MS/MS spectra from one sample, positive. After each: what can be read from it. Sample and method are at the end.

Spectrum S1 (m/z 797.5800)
57.0340:26[C3H5O+] 59.0497:100[C3H7O+] 69.0702:3 81.0700:10[C6H9+] 83.0858:6[C6H11+] 87.0442:24[C4H7O2+] 89.0598:6 95.0855:6[C7H11+] 99.0806:7[C6H11O+] 101.0960:3 109.1012:4 115.0755:16[C6H11O2+] 117.0911:27[C6H13O2+] 123.0804:8 157.1227:6[C9H17O2+] 175.1329:10[C9H19O3+] 184.0733:8 233.1752:6[C12H25O4+]
Call: Ion formula probably C42H83N2NaO8P+. This ion alone may not settle the call. It comes off at 7.1 min.

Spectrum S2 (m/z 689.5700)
57.0340:12[C3H5O+] 57.0703:4[C4H9+] 59.0496:76[C3H7O+] 71.0857:3[C5H11+] 81.0702:5[C6H9+] 87.0441:10[C4H7O2+] 89.0596:9 95.0851:5[C7H11+] 99.0805:4[C6H11O+] 109.1014:5[C8H13+] 115.0754:6[C6H11O2+] 117.0909:18[C6H13O2+] 133.0858:10 175.1332:4[C9H19O3+] 359.2193:6 361.2384:3 377.2295:30[C20H34NaO5+] 689.5710:100[C41H78NaO6+ (precursor)]
Call: Ion formula probably C41H78NaO6+. It comes off at 7.4 min.

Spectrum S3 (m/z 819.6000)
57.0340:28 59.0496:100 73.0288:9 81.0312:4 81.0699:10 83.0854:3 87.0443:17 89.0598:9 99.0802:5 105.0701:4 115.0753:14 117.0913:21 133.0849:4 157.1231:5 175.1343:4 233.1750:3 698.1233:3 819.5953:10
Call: Low-mass fragments fit 117.0913 C6H13O2+, 89.0598 C4H9O2+, 87.0443 C4H7O2+, 81.0699 C6H9+, 73.0288 C3H5O2+, 59.0496 C3H7O+, 57.0340 C3H5O+. No formula scored well. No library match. It comes off at 7.5 min.

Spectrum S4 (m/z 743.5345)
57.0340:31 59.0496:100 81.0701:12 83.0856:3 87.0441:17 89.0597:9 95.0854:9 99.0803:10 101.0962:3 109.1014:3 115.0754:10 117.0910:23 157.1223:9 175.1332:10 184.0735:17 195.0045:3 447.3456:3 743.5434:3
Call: Low-mass fragments fit 95.0854 C7H11+, 89.0597 C4H9O2+, 87.0441 C4H7O2+, 81.0701 C6H9+, 59.0496 C3H7O+, 57.0340 C3H5O+. Formula candidates: C45H76O6P+, score 0.17. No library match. It comes off at 7.5 min.

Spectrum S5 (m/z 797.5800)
57.0340:23[C3H5O+] 59.0496:100[C3H7O+] 81.0701:7[C6H9+] 83.0856:5[C6H11+] 87.0442:15[C4H7O2+] 89.0596:6 95.0858:7[C7H11+] 97.1014:5[C7H13+] 99.0806:8[C6H11O+] 115.0753:13[C6H11O2+] 117.0911:26[C6H13O2+] 121.1010:4 125.0963:7 175.1333:10[C9H19O3+] 184.0731:8 227.1271:9 233.1744:5[C12H25O4+] 447.3441:8
Call: Ion formula probably C42H83N2NaO8P+. This ion alone may not settle the call. It comes off at 7.6 min.

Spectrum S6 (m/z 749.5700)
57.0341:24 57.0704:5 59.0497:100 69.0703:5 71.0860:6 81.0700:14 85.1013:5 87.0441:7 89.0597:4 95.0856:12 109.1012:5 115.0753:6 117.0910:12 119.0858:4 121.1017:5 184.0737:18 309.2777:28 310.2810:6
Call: Low-mass fragments fit 95.0856 C7H11+, 87.0441 C4H7O2+, 81.0700 C6H9+, 71.0860 C5H11+, 69.0703 C5H9+, 59.0497 C3H7O+, 57.0341 C3H5O+. Formula candidates: C48H77O6+, score 0.19. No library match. It comes off at 7.6 min.

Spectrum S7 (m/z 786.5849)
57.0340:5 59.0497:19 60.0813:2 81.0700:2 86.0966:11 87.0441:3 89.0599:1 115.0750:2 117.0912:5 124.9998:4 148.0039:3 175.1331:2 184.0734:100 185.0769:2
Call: Low-mass fragments fit 86.0966 C5H12N+, 59.0497 C3H7O+, 57.0340 C3H5O+. No formula scored well. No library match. It comes off at 7.7 min.

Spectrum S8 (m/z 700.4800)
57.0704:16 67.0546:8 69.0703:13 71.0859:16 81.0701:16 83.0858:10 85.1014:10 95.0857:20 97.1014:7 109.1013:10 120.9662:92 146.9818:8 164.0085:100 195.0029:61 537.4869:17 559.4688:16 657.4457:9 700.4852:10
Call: Low-mass fragments fit 109.1013 C8H13+, 97.1014 C7H13+, 95.0857 C7H11+, 85.1014 C6H13+, 83.0858 C6H11+, 81.0701 C6H9+, 71.0859 C5H11+, 69.0703 C5H9+, 67.0546 C5H7+, 57.0704 C4H9+. No formula scored well. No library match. It comes off at 7.7 min.

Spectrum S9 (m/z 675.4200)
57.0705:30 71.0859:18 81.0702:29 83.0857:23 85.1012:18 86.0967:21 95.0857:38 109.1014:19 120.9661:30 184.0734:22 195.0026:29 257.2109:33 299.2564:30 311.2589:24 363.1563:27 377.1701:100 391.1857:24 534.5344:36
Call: Low-mass fragments fit 109.1014 C8H13+, 95.0857 C7H11+, 86.0967 C5H12N+, 85.1012 C6H13+, 83.0857 C6H11+, 81.0702 C6H9+, 71.0859 C5H11+, 57.0705 C4H9+. No formula scored well. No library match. It comes off at 7.7 min.

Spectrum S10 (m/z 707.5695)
57.0704:9[C4H9+] 60.0449:8[C2H6NO+] 67.0547:13[C5H7+] 69.0702:9[C5H9+] 81.0701:20[C6H9+] 83.0856:10[C6H11+] 95.0856:20[C7H11+] 97.1011:9[C7H13+] 109.1013:11[C8H13+] 184.0735:58[C5H15NO4P+] 185.0775:8 322.3102:9[C21H40NO+] 340.3214:16[C21H42NO2+] 534.5239:29[C35H68NO2+] 535.5283:27 536.5397:38[C35H70NO2+] 566.5509:100[C36H72NO3+] 567.5549:16
Call: Ion formula probably C38H80N2O7P+. Likely class: Glycerophospholipids. It comes off at 7.7 min.

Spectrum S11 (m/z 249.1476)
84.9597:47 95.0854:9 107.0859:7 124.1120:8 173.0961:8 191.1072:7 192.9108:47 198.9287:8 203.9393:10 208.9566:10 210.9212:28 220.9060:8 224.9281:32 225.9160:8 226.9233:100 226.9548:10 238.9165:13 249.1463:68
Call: Ion formula probably C13H22NaO3+. This ion alone may not settle the call. Much of the strong signal is not assigned to this ion. It comes off at 8.1 min.

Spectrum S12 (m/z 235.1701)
57.0703:16[C4H9+] 67.0546:9[C5H7+] 69.0703:15[C5H9+] 81.0700:22[C6H9+] 83.0856:8[C6H11+] 88.0216:6 93.0698:6[C7H9+] 95.0856:29[C7H11+] 105.0699:6[C8H9+] 107.0855:8[C8H11+] 109.1014:26[C8H13+] 119.0855:17[C9H11+] 121.1008:5 123.1167:9[C9H15+] 147.1171:6[C11H15+ (loss of C4H8O2)] 175.1478:6[C13H19+ (loss of C2H4O2)] 179.1062:19[C11H15O2+ (loss of C4H8)] 235.1691:100[C15H23O2+ (precursor)]
Call: C15H23O2+; most likely C15H22O2 as [M+H]+. No structure assigned. It comes off at 8.7 min.

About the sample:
Species: Homo sapiens
Instrument: Q Exactive
This injection: material: anal region; extract: ethanol-water (9:1); clinical group: healthy; method: C18 positive ESI, Q Exactive
Project: Amerindians UrbanizationGradient
Keywords: feces, urine, skin, urban
